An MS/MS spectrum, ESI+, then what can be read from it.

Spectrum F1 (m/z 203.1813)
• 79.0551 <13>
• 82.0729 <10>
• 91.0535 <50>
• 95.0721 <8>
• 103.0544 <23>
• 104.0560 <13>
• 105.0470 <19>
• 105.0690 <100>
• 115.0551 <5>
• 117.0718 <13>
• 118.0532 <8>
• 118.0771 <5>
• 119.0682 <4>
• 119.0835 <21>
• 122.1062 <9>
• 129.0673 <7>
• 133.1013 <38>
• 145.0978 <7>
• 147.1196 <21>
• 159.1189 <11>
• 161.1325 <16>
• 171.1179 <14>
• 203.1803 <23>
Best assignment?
Best ion formula, uncertain: C15H23+. It comes off at 190 s.
Peak formulas, by exact mass: 79.0551 = C6H7+; 91.0535 = C7H7+; 103.0544 = C8H7+; 105.0690 = C8H9+ (C7H14 lost); 117.0718 = C9H9+ (C6H14 lost); 133.1013 = C10H13+ (C5H10 lost); 161.1325 = C12H17+ (C3H6 lost); 203.1803 = precursor

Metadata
Mass spectrometer: Maxis II HD Bruker q-TOF
Preparation in this study: Pooled pure compounds per plate column, analysed by LC-ESI-MS/MS on a Maxis II HD Bruker q-TOF in positive mode with one LC method.
Material: 8-(2-hydroxypropan-2-yl)-8,9-dihydrofuro[2,3-h]chromen-2-one
Run type: standard
Dataset: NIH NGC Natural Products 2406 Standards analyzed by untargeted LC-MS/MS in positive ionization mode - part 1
